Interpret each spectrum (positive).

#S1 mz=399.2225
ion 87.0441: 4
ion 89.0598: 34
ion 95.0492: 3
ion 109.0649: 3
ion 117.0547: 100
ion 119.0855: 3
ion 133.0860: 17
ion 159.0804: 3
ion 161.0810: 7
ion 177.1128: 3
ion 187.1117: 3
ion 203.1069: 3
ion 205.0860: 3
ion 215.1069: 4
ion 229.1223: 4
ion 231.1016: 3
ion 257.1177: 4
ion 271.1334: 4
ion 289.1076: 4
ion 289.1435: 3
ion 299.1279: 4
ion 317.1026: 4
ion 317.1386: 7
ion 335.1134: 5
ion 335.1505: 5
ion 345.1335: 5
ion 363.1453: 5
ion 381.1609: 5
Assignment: [M+H]+ of C17H34O10; a weak lead is COC(=O)COCCOCCOCCOCCOCCOCCOCCO or something close to it. (p = 0.51). RT 261 s.
Peaks: 89.0598: C4H9O2+ | 117.0547: C5H9O3+ | 133.0860: C6H13O3+ | 161.0810: C7H13O4+
Candidates for C17H34O10 [M+H]+, with the chance of each: COC(=O)COCCOCCOCCOCCOCCOCCOCCO (0.35) | O=C(O)CCOCCOCCOCCOCCOCCOCCOCCO (0.05) | none of these (0.60)

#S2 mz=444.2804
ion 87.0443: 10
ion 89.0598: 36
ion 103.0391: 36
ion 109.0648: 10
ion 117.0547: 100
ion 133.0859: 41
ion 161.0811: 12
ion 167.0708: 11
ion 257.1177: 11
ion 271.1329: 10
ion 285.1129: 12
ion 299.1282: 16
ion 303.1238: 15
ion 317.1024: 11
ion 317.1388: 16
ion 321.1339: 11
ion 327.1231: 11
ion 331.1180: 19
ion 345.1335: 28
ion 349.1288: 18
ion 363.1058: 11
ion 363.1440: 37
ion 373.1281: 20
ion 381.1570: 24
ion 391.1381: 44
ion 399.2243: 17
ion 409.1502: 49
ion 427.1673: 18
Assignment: Composition C19H42NO10+; not identified further. This scan alone may not settle the call. RT 262 s.

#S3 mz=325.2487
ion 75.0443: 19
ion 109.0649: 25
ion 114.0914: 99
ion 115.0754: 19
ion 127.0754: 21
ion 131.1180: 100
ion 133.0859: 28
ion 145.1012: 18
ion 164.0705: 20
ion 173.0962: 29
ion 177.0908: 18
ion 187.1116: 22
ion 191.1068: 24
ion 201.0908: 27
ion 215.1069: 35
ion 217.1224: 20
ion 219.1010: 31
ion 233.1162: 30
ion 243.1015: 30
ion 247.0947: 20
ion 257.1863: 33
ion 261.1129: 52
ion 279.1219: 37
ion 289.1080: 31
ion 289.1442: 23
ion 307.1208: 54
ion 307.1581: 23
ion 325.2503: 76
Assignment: Ion formula probably C18H33N2O3+. RT 263 s.

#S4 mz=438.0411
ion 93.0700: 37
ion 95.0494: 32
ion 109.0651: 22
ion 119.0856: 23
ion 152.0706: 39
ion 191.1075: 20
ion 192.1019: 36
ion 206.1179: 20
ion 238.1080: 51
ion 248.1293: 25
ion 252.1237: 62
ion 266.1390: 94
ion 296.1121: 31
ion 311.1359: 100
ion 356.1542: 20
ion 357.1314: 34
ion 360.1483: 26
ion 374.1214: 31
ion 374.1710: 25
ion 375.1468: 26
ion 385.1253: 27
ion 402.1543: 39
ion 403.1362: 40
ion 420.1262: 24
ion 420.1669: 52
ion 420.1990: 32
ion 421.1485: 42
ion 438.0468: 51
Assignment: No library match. Formula: undetermined. Fragments with one fitting formula: 152.0706 C8H10NO2+, 119.0856 C9H11+, 109.0651 C7H9O+, 95.0494 C6H7O+, 93.0700 C7H9+. RT 265 s.

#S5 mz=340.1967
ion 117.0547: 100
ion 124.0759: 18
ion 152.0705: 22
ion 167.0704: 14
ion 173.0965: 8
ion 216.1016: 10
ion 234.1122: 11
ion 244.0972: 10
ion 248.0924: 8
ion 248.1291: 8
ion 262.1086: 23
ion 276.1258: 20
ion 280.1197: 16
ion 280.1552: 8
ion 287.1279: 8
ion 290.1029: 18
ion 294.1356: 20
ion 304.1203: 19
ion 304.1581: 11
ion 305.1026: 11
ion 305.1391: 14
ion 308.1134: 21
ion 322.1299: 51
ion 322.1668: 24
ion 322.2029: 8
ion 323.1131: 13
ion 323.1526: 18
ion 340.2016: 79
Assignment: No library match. Formula: undetermined. Fragments with one fitting formula: 124.0759 C7H10NO+, 117.0547 C5H9O3+. RT 265 s.

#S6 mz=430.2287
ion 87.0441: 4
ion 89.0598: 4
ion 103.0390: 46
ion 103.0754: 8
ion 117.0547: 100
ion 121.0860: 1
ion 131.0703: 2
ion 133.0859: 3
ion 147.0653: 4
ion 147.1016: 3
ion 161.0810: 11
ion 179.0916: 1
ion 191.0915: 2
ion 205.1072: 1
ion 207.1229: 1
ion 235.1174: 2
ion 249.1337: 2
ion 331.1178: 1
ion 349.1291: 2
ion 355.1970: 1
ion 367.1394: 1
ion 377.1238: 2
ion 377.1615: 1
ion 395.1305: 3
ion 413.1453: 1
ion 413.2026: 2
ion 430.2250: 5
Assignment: [M+NH4]+ of C17H32O11, probably COC(=O)COCCOCCOCCOCCOCCOCCOCC(=O)O. Likely class: Carboxylic acids and derivatives. (p = 0.74). RT 266 s.
Peaks: 87.0441: C4H7O2+ | 103.0390: C4H7O3+ | 103.0754: C5H11O2+ | 117.0547: C5H9O3+ (*CCOCC(=O)OC) | 147.0653: C6H11O4+ | 161.0810: C7H13O4+ (*CCOCCOCC(=O)OC) | 430.2250: C17H36NO11+ (precursor)
Candidates for C17H32O11 [M+NH4]+, with the chance of each: COC(=O)COCCOCCOCCOCCOCCOCCOCC(=O)O (0.74) | none of these (0.26)

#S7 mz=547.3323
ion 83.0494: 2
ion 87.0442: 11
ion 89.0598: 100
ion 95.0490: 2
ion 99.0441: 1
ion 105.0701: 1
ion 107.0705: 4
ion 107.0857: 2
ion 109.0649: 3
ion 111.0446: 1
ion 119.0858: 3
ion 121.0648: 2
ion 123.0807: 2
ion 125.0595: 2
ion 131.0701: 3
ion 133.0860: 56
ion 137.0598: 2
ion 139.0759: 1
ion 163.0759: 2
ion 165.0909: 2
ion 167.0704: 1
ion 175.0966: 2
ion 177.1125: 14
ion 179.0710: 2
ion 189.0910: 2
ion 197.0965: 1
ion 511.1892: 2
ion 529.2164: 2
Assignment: [M+H]+ of C24H50O13, probably dodecaethylene glycol, OCCOCCOCCOCCOCCOCCOCCOCCOCCOCCOCCOCCO. (p = 0.82). RT 267 s.
Peaks: 87.0442: C4H7O2+ | 89.0598: C4H9O2+ (*CCOCCO) | 133.0860: C6H13O3+ (*CCOCCOCCO) | 177.1125: C8H17O4+ (*CCOCCOCCOCCO)
Candidates for C24H50O13 [M+H]+, with the chance of each: dodecaethylene glycol, OCCOCCOCCOCCOCCOCCOCCOCCOCCOCCOCCOCCO (0.82) | none of these (0.18)

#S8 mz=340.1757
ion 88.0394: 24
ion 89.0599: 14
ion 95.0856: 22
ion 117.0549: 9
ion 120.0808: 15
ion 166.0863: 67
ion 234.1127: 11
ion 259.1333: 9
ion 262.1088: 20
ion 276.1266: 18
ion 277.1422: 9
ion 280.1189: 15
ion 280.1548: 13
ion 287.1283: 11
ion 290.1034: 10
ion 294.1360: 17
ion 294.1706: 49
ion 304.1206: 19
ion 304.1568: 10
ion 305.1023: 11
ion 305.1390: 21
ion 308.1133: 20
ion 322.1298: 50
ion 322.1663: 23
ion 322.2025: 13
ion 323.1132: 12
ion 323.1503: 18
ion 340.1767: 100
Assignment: Likely formula C17H25NO6 ([M+H]+, ion C17H26NO6+). (p = 0.83). RT 271 s.
Peaks: 88.0394: C3H6NO2+ | 89.0599: C4H9O2+ | 95.0856: C7H11+ | 117.0549: C5H9O3+ | 120.0808: C8H10N+ | 166.0863: C9H12NO2+ | 234.1127: C13H16NO3+ | 259.1333: C16H19O3+ (CH7NO3 lost) | 280.1189: C14H18NO5+ (C3H8O lost) | 280.1548: C15H22NO4+ (C2H4O2 lost) | 287.1283: C17H19O4+ (2 H2O + NH3 lost) | 294.1706: C16H24NO4+ (CH2O2 lost) | 305.1390: C17H21O5+ (H2O + NH3 lost) | 340.1767: C17H26NO6+ (precursor)

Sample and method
Source given for the study: environmental samples
Mass spectrometer: Q Exactive
Preparation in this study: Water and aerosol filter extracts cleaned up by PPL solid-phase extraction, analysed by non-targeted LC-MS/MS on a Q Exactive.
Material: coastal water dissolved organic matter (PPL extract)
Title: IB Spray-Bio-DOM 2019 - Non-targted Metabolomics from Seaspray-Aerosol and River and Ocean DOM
